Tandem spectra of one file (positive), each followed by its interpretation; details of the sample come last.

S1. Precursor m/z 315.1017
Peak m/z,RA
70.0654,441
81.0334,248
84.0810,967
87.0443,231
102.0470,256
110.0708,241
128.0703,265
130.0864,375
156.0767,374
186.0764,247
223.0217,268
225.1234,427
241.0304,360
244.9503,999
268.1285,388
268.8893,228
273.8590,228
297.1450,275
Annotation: By mass alone: 130.0864 C6H12NO2+, 128.0703 C6H10NO2+, 110.0708 C5H8N3+, 87.0443 C4H7O2+, 84.0810 C5H10N+, 81.0334 C5H5O+, 70.0654 C4H8N+. Possible markers: 110.0708 (histidine immonium), 84.0810 (lysine or pipecolate immonium), 70.0654 (proline immonium). No confident formula. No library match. Retention time: 0.7 min.

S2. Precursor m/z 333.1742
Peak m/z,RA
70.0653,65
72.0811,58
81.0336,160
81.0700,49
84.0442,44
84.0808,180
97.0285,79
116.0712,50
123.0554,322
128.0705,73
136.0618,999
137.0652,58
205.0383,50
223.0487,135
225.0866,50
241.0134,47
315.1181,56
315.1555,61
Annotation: By mass alone: 136.0618 C5H6N5+, 128.0705 C6H10NO2+, 123.0554 C6H7N2O+, 97.0285 C5H5O2+, 84.0808 C5H10N+, 81.0336 C5H5O+, 72.0811 C4H10N+, 70.0653 C4H8N+. Possible markers: 136.0618 (protonated adenine), 84.0808 (lysine or pipecolate immonium). No confident formula. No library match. Retention time: 0.7 min.

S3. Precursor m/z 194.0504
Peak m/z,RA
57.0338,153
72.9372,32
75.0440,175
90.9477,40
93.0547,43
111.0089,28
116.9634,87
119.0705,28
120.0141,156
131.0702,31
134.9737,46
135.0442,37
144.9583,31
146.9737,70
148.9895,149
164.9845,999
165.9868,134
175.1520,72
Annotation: By mass alone: 57.0338 C3H5O+. No confident formula. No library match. Retention time: 0.9 min.

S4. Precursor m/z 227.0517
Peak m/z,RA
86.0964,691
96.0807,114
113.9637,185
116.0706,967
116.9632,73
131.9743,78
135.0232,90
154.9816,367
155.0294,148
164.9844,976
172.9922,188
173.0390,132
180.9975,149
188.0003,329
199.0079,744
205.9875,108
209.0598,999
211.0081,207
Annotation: No confident formula. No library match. Retention time: 2.5 min.

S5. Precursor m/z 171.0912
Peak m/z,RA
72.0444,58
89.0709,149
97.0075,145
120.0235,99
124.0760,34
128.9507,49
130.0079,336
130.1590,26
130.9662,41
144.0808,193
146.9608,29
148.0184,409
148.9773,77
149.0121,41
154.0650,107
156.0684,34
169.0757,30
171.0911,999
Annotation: Tentative composition C11H11N2+. The call may need more than this one scan. Retention time: 3.0 min.

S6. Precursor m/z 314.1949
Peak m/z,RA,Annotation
69.0704,22,
77.0953,25,
100.0754,30,
107.0490,26,
109.0654,26,
123.0438,37,
128.0706,999,C6H10NO2+
133.0653,28,
142.8978,25,
156.0810,273,C11H10N+
183.1035,23,
217.0498,44,
229.0974,361,
241.1337,203,
267.0630,25,
273.1039,32,
297.1125,32,
Annotation: Tentative composition C16H28NO5+. Retention time: 3.3 min.

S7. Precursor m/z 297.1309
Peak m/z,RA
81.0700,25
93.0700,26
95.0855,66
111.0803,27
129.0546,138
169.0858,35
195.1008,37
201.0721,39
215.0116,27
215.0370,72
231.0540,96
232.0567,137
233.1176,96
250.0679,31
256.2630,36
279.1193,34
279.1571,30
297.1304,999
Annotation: Tentatively Ormetoprim, COc1cc(C)c(Cc2cnc(N)nc2N)cc1OC (C14H18N4O2, [M+Na]+). Retention time: 3.5 min.

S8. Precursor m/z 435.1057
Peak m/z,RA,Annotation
81.0704,18,
105.9887,15,
109.1018,18,
125.0962,23,
167.1078,16,
208.7780,18,
245.1117,18,
271.0598,62,C15H11O5+
283.0603,92,C16H11O5+
299.0530,19,
393.2974,26,
405.0962,113,C23H17O7+ (CH2O lost)
417.0962,505,C24H17O7+ (H2O lost)
435.1073,999,C24H19O8+ (precursor)
Annotation: Tentative composition C24H19O8+. Retention time: 4.5 min.
Ranked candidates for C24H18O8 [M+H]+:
- Knipholone, COc1cc(O)c(-c2c(C)cc(O)c3c2C(=O)c2cccc(O)c2C3=O)c(O)c1C(C)=O, p=0.44
- something else, p=0.56

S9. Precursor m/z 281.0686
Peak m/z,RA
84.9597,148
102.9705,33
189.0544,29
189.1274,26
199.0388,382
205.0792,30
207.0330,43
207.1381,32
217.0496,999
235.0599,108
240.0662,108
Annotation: Candidate ion formulas, none certain: C13H14ClN2O3+, score 0.09. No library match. Retention time: 4.6 min.

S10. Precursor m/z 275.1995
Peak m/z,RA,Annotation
81.0699,122,C6H9+
95.0854,133,C7H11+
105.0699,234,C8H9+
119.0854,227,C9H11+
121.1010,120,C9H13+
133.1009,287,C10H13+
145.1013,137,C11H13+
147.1167,384,C11H15+
159.1173,129,C12H15+
161.0295,187,
161.1332,131,C12H17+
163.1114,74,C11H15O+
211.0540,124,
229.0648,630,
252.0822,107,
256.2628,282,
257.1890,224,C18H25O+ (H2O lost)
275.2004,999,C18H27O2+ (precursor)
Annotation: Ion formula C18H27O2+; adduct and structure open. Retention time: 4.6 min.

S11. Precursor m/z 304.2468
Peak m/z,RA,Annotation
87.0441,999,C4H7O2+
113.0596,125,C6H9O2+
199.0646,25,
243.1492,110,
244.1521,45,
Annotation: Tentative composition C16H34NO4+. Retention time: 5.1 min.

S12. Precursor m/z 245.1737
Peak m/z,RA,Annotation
69.0700,99,C5H9+
81.0700,112,C6H9+
83.0856,221,C6H11+
93.0699,271,C7H9+
107.0856,230,C8H11+
109.1011,95,C8H13+
149.1325,999,C11H17+ (C2H8O4 lost)
159.1172,99,C12H15+ (CH10O4 lost)
162.9070,221,
162.9741,95,
167.1430,553,C11H19O+ (C2H6O3 lost)
177.1273,202,C12H17O+ (CH8O3 lost)
180.9557,220,
180.9841,406,
186.0085,354,
204.0194,256,
222.0297,242,
226.2170,75,
Annotation: Tentative composition C13H25O4+. The call may need more than this one scan. Retention time: 6.2 min.

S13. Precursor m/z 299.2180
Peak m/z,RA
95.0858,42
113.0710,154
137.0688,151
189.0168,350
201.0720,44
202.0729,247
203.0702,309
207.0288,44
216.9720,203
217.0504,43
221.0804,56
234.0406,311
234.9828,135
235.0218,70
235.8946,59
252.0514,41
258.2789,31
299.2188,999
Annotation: By mass alone: 95.0858 C7H11+. No confident formula. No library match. Retention time: 6.8 min.

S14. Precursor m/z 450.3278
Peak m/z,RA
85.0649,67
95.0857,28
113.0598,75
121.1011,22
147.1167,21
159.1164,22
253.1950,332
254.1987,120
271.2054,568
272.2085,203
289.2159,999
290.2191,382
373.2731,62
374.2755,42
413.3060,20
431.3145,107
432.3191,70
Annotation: Likely formula C27H44O5 ([M+H]+, ion C27H45O5+). What was isolated is the M+1 isotope of that ion. Retention time: 7.0 min.

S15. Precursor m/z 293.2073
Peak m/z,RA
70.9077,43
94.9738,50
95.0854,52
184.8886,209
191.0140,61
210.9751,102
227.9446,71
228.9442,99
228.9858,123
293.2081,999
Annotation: Ion formula C16H30NaO3+; adduct and structure open. This ion alone may not settle the call. Retention time: 7.0 min.

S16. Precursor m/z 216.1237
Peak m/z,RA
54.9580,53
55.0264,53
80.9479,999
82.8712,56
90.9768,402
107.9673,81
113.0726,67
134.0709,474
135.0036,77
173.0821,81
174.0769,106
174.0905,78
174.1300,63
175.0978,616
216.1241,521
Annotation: Ion formula C11H14N5+; adduct and structure open. This ion alone may not settle the call. Retention time: 10.1 min.

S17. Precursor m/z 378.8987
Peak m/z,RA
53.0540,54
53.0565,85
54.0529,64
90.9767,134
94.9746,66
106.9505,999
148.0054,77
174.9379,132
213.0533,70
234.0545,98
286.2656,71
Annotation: Likely inorganic or metal-containing ion. Retention time: 11.1 min.

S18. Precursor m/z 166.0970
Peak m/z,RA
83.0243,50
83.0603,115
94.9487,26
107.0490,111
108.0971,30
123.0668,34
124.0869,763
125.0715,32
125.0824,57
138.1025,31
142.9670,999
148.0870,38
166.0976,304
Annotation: Tentative composition C8H12N3O+. Retention time: 11.9 min.

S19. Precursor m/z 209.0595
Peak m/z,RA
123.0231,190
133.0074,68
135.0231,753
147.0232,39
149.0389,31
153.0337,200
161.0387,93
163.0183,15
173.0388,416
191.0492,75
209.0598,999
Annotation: Mass differences fit 2 H2O to 173.0388. Candidate ion formulas, none certain: C14H9O2+, score 0.87. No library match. Retention time: 15.0 min.

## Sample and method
Species: Ceratotherium simum
Acquired on: Q Exactive
Run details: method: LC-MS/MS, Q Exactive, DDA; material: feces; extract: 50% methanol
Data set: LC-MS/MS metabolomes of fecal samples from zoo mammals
